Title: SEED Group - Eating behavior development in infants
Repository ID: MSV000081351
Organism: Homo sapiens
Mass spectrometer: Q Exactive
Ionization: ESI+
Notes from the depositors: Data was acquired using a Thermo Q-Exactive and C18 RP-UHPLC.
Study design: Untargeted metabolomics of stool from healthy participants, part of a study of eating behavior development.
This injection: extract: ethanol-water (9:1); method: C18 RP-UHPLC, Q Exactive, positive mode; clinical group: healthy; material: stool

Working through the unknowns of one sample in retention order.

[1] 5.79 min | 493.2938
81.0700 = 11% (C6H9+)
93.0699 = 8% (C7H9+)
95.0854 = 12% (C7H11+)
105.0698 = 13% (C8H9+)
107.0491 = 100% (C7H7O+)
107.0854 = 12% (C8H11+)
109.1011 = 7% (C8H13+)
119.0855 = 18% (C9H11+)
121.1011 = 8% (C9H13+)
133.0647 = 28% (C9H9O+)
133.1010 = 14%
145.1012 = 13% (C11H13+)
147.1168 = 10% (C11H15+)
159.1168 = 6% (C12H15+)
175.1481 = 34% (C13H19+)
176.1515 = 9%
195.1167 = 9% (C15H15+)
197.1323 = 11% (C15H17+)
199.1480 = 13% (C15H19+)
201.1635 = 6% (C15H21+)
213.1634 = 6% (C16H21+)
253.1978 = 6%
401.1669 = 18%
411.2688 = 7% (C30H35O+ (CH6O4 lost))
419.1773 = 8%
429.2790 = 26% (C30H37O2+ (CH2O2 + H2O lost))
457.2738 = 11% (C31H37O3+ (2 H2O lost))
475.2841 = 9% (C31H39O4+ (H2O lost))
Assignment: Tentative composition C31H41O5+. Estimated probability 0.73.

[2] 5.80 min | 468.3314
57.0703 = 4% (C4H9+)
67.0546 = 8% (C5H7+)
69.0702 = 4% (C5H9+)
71.0858 = 3%
81.0700 = 11% (C6H9+)
83.0857 = 4%
87.0441 = 3%
89.0597 = 8%
93.0699 = 4%
95.0855 = 10% (C7H11+)
102.0550 = 5% (C4H8NO2+)
107.0855 = 3%
109.1011 = 4% (C8H13+)
121.1012 = 7% (C9H13+)
133.0859 = 4%
135.1167 = 6% (C10H15+)
171.1380 = 7% (C10H19O2+)
198.9647 = 5%
262.2528 = 9% (C18H32N+)
308.2578 = 100% (C19H34NO2+)
309.2611 = 7%
397.3098 = 5%
Assignment: Tentative composition C26H46NO6+. Estimated probability 0.57.

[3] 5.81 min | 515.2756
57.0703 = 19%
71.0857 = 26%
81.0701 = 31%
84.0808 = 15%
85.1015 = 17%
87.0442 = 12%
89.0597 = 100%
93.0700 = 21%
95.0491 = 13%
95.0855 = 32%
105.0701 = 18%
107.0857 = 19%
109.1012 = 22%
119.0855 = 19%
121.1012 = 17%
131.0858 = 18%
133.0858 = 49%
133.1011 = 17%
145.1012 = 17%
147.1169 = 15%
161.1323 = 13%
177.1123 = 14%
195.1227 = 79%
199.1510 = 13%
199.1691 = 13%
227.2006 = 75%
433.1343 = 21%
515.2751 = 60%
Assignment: Fragments with one fitting formula: 161.1323 C12H17+, 147.1169 C11H15+, 145.1012 C11H13+, 131.0858 C10H11+, 121.1012 C9H13+, 119.0855 C9H11+, 109.1012 C8H13+, 107.0857 C8H11+, 105.0701 C8H9+, 95.0855 C7H11+, 95.0491 C6H7O+, 93.0700 C7H9+, 89.0597 C4H9O2+, 87.0442 C4H7O2+, 85.1015 C6H13+, 84.0808 C5H10N+, 81.0701 C6H9+, 71.0857 C5H11+, 57.0703 C4H9+. Possible markers: 89.0597 (polyethylene glycol unit), 84.0808 (lysine or pipecolate immonium). Ranked ion formulas (unconfirmed): C28H39N2O7+ 0.09. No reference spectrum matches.

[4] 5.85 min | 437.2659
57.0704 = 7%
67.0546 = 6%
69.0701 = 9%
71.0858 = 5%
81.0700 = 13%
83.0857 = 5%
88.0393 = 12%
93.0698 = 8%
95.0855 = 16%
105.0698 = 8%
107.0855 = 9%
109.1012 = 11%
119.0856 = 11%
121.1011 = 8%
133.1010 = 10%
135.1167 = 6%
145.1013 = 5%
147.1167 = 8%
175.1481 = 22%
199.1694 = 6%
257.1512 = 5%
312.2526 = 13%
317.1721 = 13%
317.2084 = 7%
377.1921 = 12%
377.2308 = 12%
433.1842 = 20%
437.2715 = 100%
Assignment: Fragments with one fitting formula: 147.1167 C11H15+, 145.1013 C11H13+, 135.1167 C10H15+, 121.1011 C9H13+, 119.0856 C9H11+, 109.1012 C8H13+, 107.0855 C8H11+, 105.0698 C8H9+, 95.0855 C7H11+, 93.0698 C7H9+, 88.0393 C3H6NO2+, 83.0857 C6H11+, 81.0700 C6H9+, 71.0858 C5H11+, 69.0701 C5H9+, 67.0546 C5H7+, 57.0704 C4H9+. No formula scored well. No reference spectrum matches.

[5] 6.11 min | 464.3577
57.0703 = 5% (C4H9+)
60.0448 = 77% (C2H6NO+)
67.0545 = 10% (C5H7+)
69.0337 = 7% (C4H5O+)
69.0701 = 9% (C5H9+)
81.0699 = 16% (C6H9+)
83.0856 = 9% (C6H11+)
85.0284 = 16% (C4H5O2+)
89.0597 = 8%
95.0855 = 19% (C7H11+)
97.0284 = 7% (C5H5O2+)
97.1012 = 8% (C7H13+)
102.0548 = 6% (C4H8NO2+)
109.1011 = 11% (C8H13+)
123.1168 = 5% (C9H15+)
127.0390 = 4% (C6H7O3+)
149.0962 = 6% (C10H13O+)
254.2839 = 11% (C17H36N+)
266.2835 = 13% (C18H36N+)
284.2942 = 100% (C18H38NO+)
285.2975 = 7%
302.3045 = 99% (C18H40NO2+)
303.3079 = 8%
326.3051 = 10% (C20H40NO2+)
344.3162 = 6% (C20H42NO3+)
428.3366 = 5% (C24H46NO5+ (2 H2O lost))
446.3473 = 7% (C24H48NO6+ (H2O lost))
464.3585 = 20% (C24H50NO7+ (precursor))
Assignment: Tentatively the lipid HexSPB 18:0;O2 (C24H49NO7, [M+H]+). Estimated probability 0.59.

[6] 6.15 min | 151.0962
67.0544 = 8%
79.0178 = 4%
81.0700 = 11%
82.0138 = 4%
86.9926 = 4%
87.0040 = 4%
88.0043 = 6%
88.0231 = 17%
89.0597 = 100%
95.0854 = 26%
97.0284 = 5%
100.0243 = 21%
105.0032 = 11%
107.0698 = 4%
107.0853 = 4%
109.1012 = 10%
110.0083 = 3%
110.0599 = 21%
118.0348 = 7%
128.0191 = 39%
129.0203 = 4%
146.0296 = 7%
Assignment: [M+H]+ of C6H14O4; best candidate, uncertain: Triethylene glycol, OCCOCCOCCO. Much of the strong signal is not assigned to this ion.

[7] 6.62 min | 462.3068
57.0703 = 20% (C4H9+)
67.0545 = 14% (C5H7+)
71.0857 = 24% (C5H11+)
81.0699 = 26% (C6H9+)
85.1011 = 13% (C6H13+)
89.0596 = 21% (C4H9O2+)
93.0698 = 15% (C7H9+)
95.0854 = 41% (C7H11+)
107.0854 = 15% (C8H11+)
109.1010 = 32% (C8H13+)
121.0646 = 14% (C8H9O+)
121.1010 = 21% (C9H13+)
123.1166 = 18% (C9H15+)
133.0857 = 9%
135.1166 = 26% (C10H15+)
149.1324 = 26% (C11H17+)
161.0645 = 13%
163.0276 = 10%
163.1479 = 9% (C12H19+)
205.1949 = 41% (C15H25+)
207.0537 = 15%
227.2004 = 100% (C14H27O2+)
228.2037 = 22%
233.0693 = 40%
251.0797 = 21%
252.1477 = 22%
265.2156 = 9% (C17H29O2+)
274.1606 = 10%
Assignment: Likely formula C23H40O8 ([M+NH4]+, ion C23H44NO8+). A better scan would help confirm this. Estimated probability 0.86.

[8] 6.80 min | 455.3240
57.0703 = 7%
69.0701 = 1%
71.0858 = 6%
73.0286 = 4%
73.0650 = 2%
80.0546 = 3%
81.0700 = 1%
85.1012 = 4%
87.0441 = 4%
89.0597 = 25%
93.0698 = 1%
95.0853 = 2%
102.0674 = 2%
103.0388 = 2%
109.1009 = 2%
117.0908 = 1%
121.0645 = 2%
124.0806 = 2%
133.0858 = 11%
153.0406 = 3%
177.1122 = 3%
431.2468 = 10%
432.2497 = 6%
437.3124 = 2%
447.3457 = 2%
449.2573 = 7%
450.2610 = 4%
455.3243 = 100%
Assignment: Fragments with one fitting formula: 109.1009 C8H13+, 103.0388 C4H7O3+, 95.0853 C7H11+, 89.0597 C4H9O2+, 87.0441 C4H7O2+, 85.1012 C6H13+, 81.0700 C6H9+, 73.0650 C4H9O+, 73.0286 C3H5O2+, 71.0858 C5H11+, 69.0701 C5H9+, 57.0703 C4H9+. Possible markers: 89.0597 (polyethylene glycol unit). No formula scored well. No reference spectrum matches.

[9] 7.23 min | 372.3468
55.0547 = 3%
57.0703 = 9% (C4H9+)
60.0448 = 22% (C2H6NO+)
67.0545 = 8% (C5H7+)
69.0701 = 6% (C5H9+)
70.0653 = 6% (C4H8N+)
81.0700 = 13% (C6H9+)
83.0855 = 8% (C6H11+)
85.0648 = 4%
89.0596 = 6%
95.0854 = 16% (C7H11+)
97.1011 = 7% (C7H13+)
102.0913 = 48% (C5H12NO+)
109.1011 = 9% (C8H13+)
123.1167 = 3%
240.2683 = 5% (C16H34N+)
252.2682 = 35% (C17H34N+)
270.2786 = 44% (C17H36NO+)
288.2891 = 6% (C17H38NO2+ (C5H8O lost))
336.3254 = 8% (C22H42NO+ (2 H2O lost))
354.3366 = 100% (C22H44NO2+ (H2O lost))
355.3398 = 10%
372.3470 = 9% (C22H46NO3+ (precursor))
Assignment: Probably Cer 22:0;O2, C22H45NO3, as [M+H]+. Estimated probability 0.72.

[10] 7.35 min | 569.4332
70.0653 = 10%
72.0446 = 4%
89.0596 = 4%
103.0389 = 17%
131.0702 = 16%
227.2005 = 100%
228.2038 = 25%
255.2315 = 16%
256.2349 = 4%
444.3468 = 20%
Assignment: Fragments with one fitting formula: 103.0389 C4H7O3+, 70.0653 C4H8N+. Ranked ion formulas (unconfirmed): C35H57N2O4+ 0.20. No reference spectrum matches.

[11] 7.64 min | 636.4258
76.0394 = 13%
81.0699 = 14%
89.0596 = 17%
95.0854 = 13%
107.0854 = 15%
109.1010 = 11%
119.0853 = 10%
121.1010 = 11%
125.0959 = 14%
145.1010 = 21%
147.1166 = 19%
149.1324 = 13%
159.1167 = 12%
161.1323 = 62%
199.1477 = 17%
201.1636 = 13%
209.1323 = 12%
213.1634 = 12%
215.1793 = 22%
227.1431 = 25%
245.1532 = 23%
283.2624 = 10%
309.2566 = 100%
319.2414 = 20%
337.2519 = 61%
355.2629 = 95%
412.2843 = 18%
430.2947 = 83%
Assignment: Ranked ion formulas (unconfirmed): C39H58NO6+ 0.56. Under C39H58NO6+: fragment formulas: 430.2947 C26H40NO4+, 412.2843 C26H38NO3+, 355.2629 C24H35O2+, 337.2519 C24H33O+, 319.2414 C24H31+, 309.2566 C23H33+, 283.2624 C18H35O2+, 245.1532 C16H21O2+, 227.1431 C16H19O+, 215.1793 C16H23+, 213.1634 C16H21+, 209.1323 C16H17+, 201.1636 C15H21+, 199.1477 C15H19+, 161.1323 C12H17+, 159.1167 C12H15+, 149.1324 C11H17+, 147.1166 C11H15+, 145.1010 C11H13+, 125.0959 C8H13O+, 121.1010 C9H13+, 119.0853 C9H11+, 109.1010 C8H13+, 107.0854 C8H11+, 95.0854 C7H11+, 81.0699 C6H9+, 76.0394 C2H6NO2+. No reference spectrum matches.

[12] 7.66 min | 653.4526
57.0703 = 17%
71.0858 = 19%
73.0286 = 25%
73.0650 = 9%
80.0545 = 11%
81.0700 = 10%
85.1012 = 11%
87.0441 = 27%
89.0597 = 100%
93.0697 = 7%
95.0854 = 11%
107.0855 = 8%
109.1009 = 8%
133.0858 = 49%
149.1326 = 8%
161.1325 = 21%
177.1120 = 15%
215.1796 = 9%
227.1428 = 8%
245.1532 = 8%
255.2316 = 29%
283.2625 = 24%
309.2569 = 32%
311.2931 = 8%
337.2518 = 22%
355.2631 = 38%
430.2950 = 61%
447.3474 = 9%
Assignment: Fragments with one fitting formula: 161.1325 C12H17+, 149.1326 C11H17+, 109.1009 C8H13+, 107.0855 C8H11+, 95.0854 C7H11+, 93.0697 C7H9+, 89.0597 C4H9O2+, 87.0441 C4H7O2+, 85.1012 C6H13+, 81.0700 C6H9+, 73.0650 C4H9O+, 73.0286 C3H5O2+, 71.0858 C5H11+, 57.0703 C4H9+. Possible markers: 89.0597 (polyethylene glycol unit). No formula scored well. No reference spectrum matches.

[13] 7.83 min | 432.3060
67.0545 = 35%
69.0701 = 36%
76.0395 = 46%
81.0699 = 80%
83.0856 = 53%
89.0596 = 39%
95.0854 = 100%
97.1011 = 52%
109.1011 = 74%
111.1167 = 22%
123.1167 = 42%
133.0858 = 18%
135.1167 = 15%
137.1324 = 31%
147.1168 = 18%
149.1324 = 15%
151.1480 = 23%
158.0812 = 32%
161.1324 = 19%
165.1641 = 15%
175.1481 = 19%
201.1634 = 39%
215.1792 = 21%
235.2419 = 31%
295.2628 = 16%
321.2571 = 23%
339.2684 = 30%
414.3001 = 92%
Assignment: Fragments with one fitting formula: 165.1641 C12H21+, 161.1324 C12H17+, 158.0812 C7H12NO3+, 151.1480 C11H19+, 149.1324 C11H17+, 147.1168 C11H15+, 137.1324 C10H17+, 135.1167 C10H15+, 123.1167 C9H15+, 111.1167 C8H15+, 109.1011 C8H13+, 97.1011 C7H13+, 95.0854 C7H11+, 89.0596 C4H9O2+, 83.0856 C6H11+, 81.0699 C6H9+, 76.0395 C2H6NO2+, 69.0701 C5H9+, 67.0545 C5H7+. Possible markers: 89.0596 (polyethylene glycol unit). No formula scored well. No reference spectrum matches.

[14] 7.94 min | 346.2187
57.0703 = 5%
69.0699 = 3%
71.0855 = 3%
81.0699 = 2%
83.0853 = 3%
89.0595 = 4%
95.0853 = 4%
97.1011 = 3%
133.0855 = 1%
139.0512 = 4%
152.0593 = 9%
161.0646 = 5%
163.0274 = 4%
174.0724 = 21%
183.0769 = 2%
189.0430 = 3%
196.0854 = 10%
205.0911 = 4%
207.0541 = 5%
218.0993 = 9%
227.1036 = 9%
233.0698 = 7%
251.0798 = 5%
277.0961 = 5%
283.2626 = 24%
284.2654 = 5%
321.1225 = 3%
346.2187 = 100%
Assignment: Fragments with one fitting formula: 97.1011 C7H13+, 95.0853 C7H11+, 89.0595 C4H9O2+, 83.0853 C6H11+, 81.0699 C6H9+, 71.0855 C5H11+, 69.0699 C5H9+, 57.0703 C4H9+. No formula scored well. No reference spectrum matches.

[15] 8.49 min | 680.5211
57.0703 = 6% (C4H9+)
59.0496 = 10% (C3H7O+)
67.0545 = 5% (C5H7+)
69.0702 = 3%
71.0858 = 4% (C5H11+)
81.0700 = 8% (C6H9+)
83.0858 = 4% (C6H11+)
87.0440 = 6% (C4H7O2+)
89.0596 = 19%
95.0854 = 7% (C7H11+)
109.1010 = 4% (C8H13+)
133.0859 = 8%
256.2625 = 3%
309.2780 = 3%
311.2935 = 100% (C20H39O2+)
490.4981 = 4% (C33H64NO+)
508.5085 = 73% (C33H66NO2+)
509.5118 = 9%
Assignment: Tentative composition C36H75NO8P+. Estimated probability 0.56.

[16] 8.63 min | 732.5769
76.0394 = 20% (C2H6NO2+)
81.0700 = 17% (C6H9+)
89.0596 = 8%
93.0699 = 8% (C7H9+)
95.0854 = 22% (C7H11+)
107.0856 = 13% (C8H11+)
109.1010 = 13% (C8H13+)
121.1008 = 12% (C9H13+)
135.1167 = 19% (C10H15+)
145.1010 = 10% (C11H13+)
147.1168 = 11% (C11H15+)
149.1324 = 12% (C11H17+)
158.0807 = 13% (C7H12NO3+)
159.1170 = 10% (C12H15+)
161.1320 = 12% (C12H17+)
211.1482 = 9% (C16H19+)
215.1796 = 18% (C16H23+)
310.2591 = 10%
321.2571 = 17% (C24H33+)
338.2565 = 8%
339.2676 = 31% (C24H35O+)
355.2635 = 12% (C24H35O2+)
356.2663 = 14%
414.2998 = 100% (C26H40NO3+)
415.3022 = 16%
431.2971 = 12%
447.3468 = 8% (C28H47O4+)
591.5345 = 14% (C38H71O4+)
Assignment: Likely formula C44H77NO7 ([M+H]+, ion C44H78NO7+). Estimated probability 0.87.
Chance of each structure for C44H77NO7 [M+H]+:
CCCCCCC(O)CCCCCCCCCCC(=O)OC1CCC2(C)C(CCC3C2CC(O)C2(C)C(C(C)CCC(=O)NCC(=O)O)CCC32)C1 (in silico), p=0.22
something else, p=0.78

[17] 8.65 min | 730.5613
57.0703 = 17% (C4H9+)
59.0495 = 20% (C3H7O+)
67.0544 = 10% (C5H7+)
69.0702 = 16% (C5H9+)
71.0857 = 25% (C5H11+)
76.0395 = 26% (C2H6NO2+)
81.0700 = 30% (C6H9+)
83.0856 = 10% (C6H11+)
89.0596 = 61%
95.0853 = 24% (C7H11+)
105.0695 = 16% (C8H9+)
107.0853 = 27% (C8H11+)
109.1013 = 19% (C8H13+)
119.0854 = 17% (C9H11+)
121.1012 = 17% (C9H13+)
133.0857 = 22%
133.1011 = 10%
135.1165 = 27% (C10H15+)
145.1012 = 17% (C11H13+)
147.1166 = 16% (C11H15+)
215.1790 = 19% (C16H23+)
299.2578 = 24% (C18H35O3+)
309.2569 = 25% (C23H33+)
321.2577 = 25% (C24H33+)
339.2686 = 31% (C24H35O+)
355.2630 = 18% (C24H35O2+)
414.2993 = 100% (C26H40NO3+)
430.2946 = 27% (C26H40NO4+)
Assignment: Likely formula C44H75NO7 ([M+H]+, ion C44H76NO7+). A better scan would help confirm this. Estimated probability 0.83.
Chance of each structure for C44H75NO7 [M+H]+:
CCCCCCC(O)CCCCCCCCCCC(=O)OC1CCC2(C)C(CCC3C2CC(=O)C2(C)C(C(C)CCC(=O)NCC(=O)O)CCC32)C1 (in silico), p=0.18
something else, p=0.82

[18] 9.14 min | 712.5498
59.0495 = 18% (C3H7O+)
76.0395 = 41% (C2H6NO2+)
81.0698 = 12% (C6H9+)
89.0598 = 10%
93.0696 = 9% (C7H9+)
95.0853 = 13% (C7H11+)
107.0855 = 16% (C8H11+)
109.1008 = 10% (C8H13+)
121.1009 = 13% (C9H13+)
133.1011 = 17%
135.1166 = 21% (C10H15+)
147.1168 = 15% (C11H15+)
149.1324 = 11% (C11H17+)
158.0809 = 14% (C7H12NO3+)
159.1167 = 13% (C12H15+)
161.1322 = 13% (C12H17+)
175.1482 = 12% (C13H19+)
187.1479 = 6% (C14H19+)
201.1640 = 17% (C15H21+)
203.1430 = 9% (C14H19O+)
211.1477 = 13% (C16H19+)
215.1793 = 19% (C16H23+)
229.1582 = 15% (C16H21O+)
229.1946 = 12% (C17H25+)
321.2573 = 25% (C24H33+)
339.2675 = 47% (C24H35O+)
414.3000 = 100% (C26H40NO3+)
415.3035 = 10%
Assignment: Tentatively CCCCCC=CCC=CCCCCCCCC(=O)OC1CCC2(C)C(CCC3C2CC(O)C2(C)C(C(C)CCC(=O)NCC(=O)O)CCC32)C1 or a related isomer (C44H73NO6, [M+H]+). Likely class: Steroids and steroid derivatives. Estimated probability 0.58.
Chance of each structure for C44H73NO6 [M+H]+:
CCCCCC=CCC=CCCCCCCCC(=O)OC1CCC2(C)C(CCC3C2CC(O)C2(C)C(C(C)CCC(=O)NCC(=O)O)CCC32)C1, p=0.58
CCCCCCC(O)CC=CCCCCCCCC(=O)OC1CC2C(CCC3C=CCCC32C)C2CCC(C(C)CCC(=O)NCC(=O)O)C12C (in silico), p=0.03
something else, p=0.39
